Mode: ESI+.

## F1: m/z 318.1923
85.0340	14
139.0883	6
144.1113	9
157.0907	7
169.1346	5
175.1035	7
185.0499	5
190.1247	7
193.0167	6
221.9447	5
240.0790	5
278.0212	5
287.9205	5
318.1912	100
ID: Ion formula C15H28NO6+; adduct and structure open. This scan alone may not settle the call. Retention time: 2.1 min.

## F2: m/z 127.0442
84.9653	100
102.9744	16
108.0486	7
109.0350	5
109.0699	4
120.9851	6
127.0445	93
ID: Likely inorganic or metal-containing ion. (p = 0.80). Retention time: 1.5 min.

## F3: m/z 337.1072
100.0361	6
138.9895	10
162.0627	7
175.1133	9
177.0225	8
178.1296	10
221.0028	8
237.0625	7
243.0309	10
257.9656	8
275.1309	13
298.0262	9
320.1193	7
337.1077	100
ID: Ion formula probably C18H18NaO5+. Another ion of the same compound would help confirm this. Retention time: 0.6 min.

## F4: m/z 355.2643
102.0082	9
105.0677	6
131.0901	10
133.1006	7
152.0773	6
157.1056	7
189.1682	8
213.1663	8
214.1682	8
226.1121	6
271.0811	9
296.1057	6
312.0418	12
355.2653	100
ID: Ion formula probably C24H35O2+. Retention time: 3.9 min.

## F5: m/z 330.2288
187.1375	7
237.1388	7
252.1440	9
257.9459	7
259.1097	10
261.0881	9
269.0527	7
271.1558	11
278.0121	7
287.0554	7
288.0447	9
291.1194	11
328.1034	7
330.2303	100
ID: Ion formula probably C17H32NO5+. This scan alone may not settle the call. Retention time: 3.3 min.

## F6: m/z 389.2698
133.1076	6
193.1238	6	C12H17O2+
225.1651	6	C17H21+
227.1468	7
245.1573	11
271.1721	11
317.2318	7
335.2389	42	C24H31O+
336.2418	7
353.2494	100	C24H33O2+
354.2507	21
371.2602	48	C24H35O3+
372.2598	13
389.2701	67	precursor
ID: Ion formula C24H37O4+; adduct and structure open. This scan alone may not settle the call. (p = 0.98). Retention time: 4.2 min.
Candidates, with the chance of each: 3,12-Diketocholanic acid, CC(CCC(=O)O)C1CCC2C3CCC4CC(=O)CCC4(C)C3CC(=O)C12C as [M+H]+ 6% | CC(CCC(=O)O)C1CCC2C3C(O)C(O)C4CC(O)CCC4(C)C3CC(O)C12C as [M+H-2H2O]+ 3% | 7-Ketodeoxycholic acid, CC(CCC(=O)O)C1CCC2C3C(=O)CC4CC(O)CCC4(C)C3CC(O)C12C as [M+H-H2O]+ 3% | not listed 88%

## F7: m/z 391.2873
93.0765	9
99.0506	7
147.1221	10
157.1069	9
161.1314	12	C12H17+
171.1238	7
173.1382	9
213.1671	11
309.2661	9
330.9523	8
355.2651	100	C24H35O2+
356.2707	8
373.2755	53	C24H37O3+
391.2848	12	precursor
ID: Ion C24H39O4+, likely [M+H]+ of C24H38O4; structure open. Class: Steroids and steroid derivatives. (p = 0.81). Retention time: 4.5 min.

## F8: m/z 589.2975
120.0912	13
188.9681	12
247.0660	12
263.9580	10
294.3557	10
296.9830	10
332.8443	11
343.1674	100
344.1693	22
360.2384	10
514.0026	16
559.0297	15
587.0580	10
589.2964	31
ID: Ion formula probably C33H41N4O6+. This scan alone may not settle the call. Retention time: 3.7 min.

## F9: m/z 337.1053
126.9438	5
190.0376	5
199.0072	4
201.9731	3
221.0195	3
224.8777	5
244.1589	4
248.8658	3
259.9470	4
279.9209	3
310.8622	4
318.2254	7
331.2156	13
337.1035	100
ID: Ion formula probably C18H18NaO5+. Another ion of the same compound would help confirm this. Retention time: 2.1 min.

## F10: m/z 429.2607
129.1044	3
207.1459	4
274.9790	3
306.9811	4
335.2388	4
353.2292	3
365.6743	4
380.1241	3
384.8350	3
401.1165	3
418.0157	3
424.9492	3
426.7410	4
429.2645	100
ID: Ion formula probably C24H38NaO5+. This scan alone may not settle the call. Retention time: 4.2 min.

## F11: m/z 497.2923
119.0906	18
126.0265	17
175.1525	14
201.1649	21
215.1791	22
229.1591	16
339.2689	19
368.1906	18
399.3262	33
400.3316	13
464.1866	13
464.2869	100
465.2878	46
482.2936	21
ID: Ion formula probably C27H45O6S+. This scan alone may not settle the call. Much of the strong signal is not assigned to this ion. Retention time: 4.1 min.

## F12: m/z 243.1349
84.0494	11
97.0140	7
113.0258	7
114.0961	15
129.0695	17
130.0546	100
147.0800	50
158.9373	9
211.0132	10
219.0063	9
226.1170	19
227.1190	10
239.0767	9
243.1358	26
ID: Ion formula C11H19N2O4+; adduct and structure open. This scan alone may not settle the call. Much of the strong signal is not assigned to this ion. Retention time: 1.9 min.

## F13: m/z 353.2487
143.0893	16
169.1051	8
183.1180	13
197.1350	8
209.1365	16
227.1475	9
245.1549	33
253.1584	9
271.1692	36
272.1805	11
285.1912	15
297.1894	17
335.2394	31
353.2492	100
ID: Ion formula C24H33O2+; adduct and structure open. May be an in-source fragment. Retention time: 4.2 min.

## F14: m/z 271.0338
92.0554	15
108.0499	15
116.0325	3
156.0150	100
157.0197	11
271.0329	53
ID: sulfamethizole, Cc1nnc(NS(=O)(=O)c2ccc(N)cc2)s1; C9H10N4O2S2, [M+H]+. No standard was run. Retention time: 2.2 min.

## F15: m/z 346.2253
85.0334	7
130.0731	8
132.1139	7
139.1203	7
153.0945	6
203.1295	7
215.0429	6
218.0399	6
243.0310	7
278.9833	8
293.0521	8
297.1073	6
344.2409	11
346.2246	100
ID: Ion formula probably C17H32NO6+. This scan alone may not settle the call. Retention time: 2.9 min.

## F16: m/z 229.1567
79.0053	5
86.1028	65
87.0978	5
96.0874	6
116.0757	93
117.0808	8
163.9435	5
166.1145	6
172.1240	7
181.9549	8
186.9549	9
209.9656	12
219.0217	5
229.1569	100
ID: Ion formula probably C11H21N2O3+. This scan alone may not settle the call. Much of the strong signal is not assigned to this ion. Retention time: 0.9 min.

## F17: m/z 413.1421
75.0710	8
136.0656	46
137.0660	9
162.0441	42
185.0578	8	C8H5N6+
254.0137	10
255.0958	8
268.1036	11
280.9528	8
281.1011	100
311.0572	9
317.1063	8
341.0805	8
390.8804	11
ID: Tentatively N6-Threonylcarbamoyladenosine, CC(O)C(NC(=O)Nc1ncnc2c1ncn2C1OC(CO)C(O)C1O)C(=O)O (C15H20N6O8, [M+H]+). Class: Purine nucleosides. (p = 0.53). Retention time: 1.9 min.
Candidates for C15H20N6O8 [M+H]+, with the chance of each: N6-Threonylcarbamoyladenosine, CC(O)C(NC(=O)Nc1ncnc2c1ncn2C1OC(CO)C(O)C1O)C(=O)O 53% | CC(O)C(NC(=O)Nc1ncnc2c1ncn2C1(O)COC(CO)C1O)C(=O)O 4% | CC(O)C(NC(=O)Nc1ncnc2c1ncn2C1(CO)OCC(O)C1O)C(=O)O 4% | not listed 39%

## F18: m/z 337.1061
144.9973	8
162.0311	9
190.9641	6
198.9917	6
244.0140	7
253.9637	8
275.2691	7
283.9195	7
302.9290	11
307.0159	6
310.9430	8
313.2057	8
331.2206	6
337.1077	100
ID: Ion formula probably C18H18NaO5+. Another ion of the same compound would help confirm this. Retention time: 3.9 min.

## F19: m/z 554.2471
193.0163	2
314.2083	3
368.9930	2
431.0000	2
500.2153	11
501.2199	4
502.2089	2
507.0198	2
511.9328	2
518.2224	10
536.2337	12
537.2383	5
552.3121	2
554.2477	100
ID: Mass differences fit H2O to 536.2337, 3 H2O to 500.2153. Formula candidates: C23H40NO14+, score 0.58. If right, neutral C23H39NO14, [M+H]+. If C23H40NO14+: main product ions: 536.2337 C23H38NO13+, 518.2224 C23H36NO12+, 500.2153 C23H34NO11+. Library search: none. Retention time: 3.8 min.

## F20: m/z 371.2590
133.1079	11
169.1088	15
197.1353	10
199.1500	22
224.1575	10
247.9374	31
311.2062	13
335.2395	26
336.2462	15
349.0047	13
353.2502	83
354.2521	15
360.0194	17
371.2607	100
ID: Ion formula probably C24H35O3+. Retention time: 4.2 min.

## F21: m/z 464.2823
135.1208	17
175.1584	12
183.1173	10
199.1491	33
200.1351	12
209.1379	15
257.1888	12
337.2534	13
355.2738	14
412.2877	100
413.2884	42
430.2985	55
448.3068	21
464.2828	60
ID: Ion formula probably C26H42NO4S+. This scan alone may not settle the call. Retention time: 4.2 min.

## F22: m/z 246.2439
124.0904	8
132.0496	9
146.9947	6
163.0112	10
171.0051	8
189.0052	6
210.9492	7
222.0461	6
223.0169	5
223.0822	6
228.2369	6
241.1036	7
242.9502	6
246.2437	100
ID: Ion formula probably C14H32NO2+. This scan alone may not settle the call. Retention time: 3.9 min.

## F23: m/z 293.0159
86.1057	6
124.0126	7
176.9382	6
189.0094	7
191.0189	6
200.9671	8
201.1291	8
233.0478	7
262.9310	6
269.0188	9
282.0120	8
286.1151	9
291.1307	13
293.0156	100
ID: Ion formula probably C9H10N4NaO2S2+. This scan alone may not settle the call. Retention time: 2.2 min.

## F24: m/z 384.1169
162.0828	14
192.0521	17	C7H6N5O2+
206.0790	11
211.0448	8
228.1467	9
252.0758	100
253.0706	13
282.8404	8
288.9044	8
327.9023	8
331.0736	9
331.2204	14
337.1791	9
384.1136	18	precursor
ID: Tentatively S-N6-succinyladenosine, O=C(O)CC(Nc1ncnc2c1ncn2C1OC(CO)C(O)C1O)C(=O)O (C14H17N5O8, [M+H]+). (p = 0.67). Retention time: 0.7 min.
Candidates for C14H17N5O8 [M+H]+, with the chance of each: S-N6-succinyladenosine, O=C(O)CC(Nc1ncnc2c1ncn2C1OC(CO)C(O)C1O)C(=O)O 67% | not listed 33%

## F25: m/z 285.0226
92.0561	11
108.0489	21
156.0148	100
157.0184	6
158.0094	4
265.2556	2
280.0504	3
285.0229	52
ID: Ion formula C10H10ClN4O2S+; adduct and structure open. This scan alone may not settle the call. Much of the strong signal is not assigned to this ion. Retention time: 2.5 min.

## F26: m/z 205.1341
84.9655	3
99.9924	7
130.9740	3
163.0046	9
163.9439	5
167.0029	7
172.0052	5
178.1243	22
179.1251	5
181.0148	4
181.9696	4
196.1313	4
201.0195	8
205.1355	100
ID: Ion formula probably C12H17N2O+. This scan alone may not settle the call. Retention time: 3.0 min.

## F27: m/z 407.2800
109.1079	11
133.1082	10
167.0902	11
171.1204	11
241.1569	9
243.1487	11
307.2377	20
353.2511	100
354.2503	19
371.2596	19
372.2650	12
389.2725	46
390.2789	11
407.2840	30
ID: Ion formula C24H39O5+; adduct and structure open. May be an in-source fragment. Retention time: 4.2 min.

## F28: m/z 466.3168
199.1511	8
208.0694	10
213.1659	7
227.1402	9
319.2418	12	C24H31+
337.2568	35	C17H37O6+
338.2585	18
412.2849	100	C26H38NO3+
413.2854	27
430.2940	67	C26H40NO4+
431.3011	15
448.3120	16
464.2807	30
466.3146	21	precursor
ID: Tentatively glycocholic acid, CC(CCC(=O)NCC(=O)O)C1CCC2C3C(O)CC4CC(O)CCC4(C)C3CC(O)C12C (C26H43NO6, [M+H]+). Class: Steroids and steroid derivatives. (p = 0.67). Retention time: 4.2 min.
Candidates for C26H43NO6 [M+H]+, with the chance of each: glycocholic acid, CC(CCC(=O)NCC(=O)O)C1CCC2C3C(O)CC4CC(O)CCC4(C)C3CC(O)C12C 67% | CC(CCC(=O)NCC(=O)O)C1CCC2C3(O)CCC4CC(O)CCC4(C)C3CC(O)C12C 4% | not listed 29%

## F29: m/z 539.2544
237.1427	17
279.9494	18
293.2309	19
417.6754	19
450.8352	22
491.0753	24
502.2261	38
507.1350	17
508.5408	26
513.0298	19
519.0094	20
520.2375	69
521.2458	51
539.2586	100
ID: Mass differences fit H2O to 521.2458. Formula candidates: C33H35N2O5+, score 0.39. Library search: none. Retention time: 4.1 min.

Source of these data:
Sample origin: Homo sapiens
Instrument: impact
Study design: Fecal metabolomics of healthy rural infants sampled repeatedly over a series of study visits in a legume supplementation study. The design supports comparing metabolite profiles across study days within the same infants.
Time: day 6
Clinical group: healthy
Method: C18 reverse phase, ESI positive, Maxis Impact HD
Material: feces
Extract: ethanol-water (9:1)
Data set: Malawi Legume Study
Tags: Stool, metabolomics
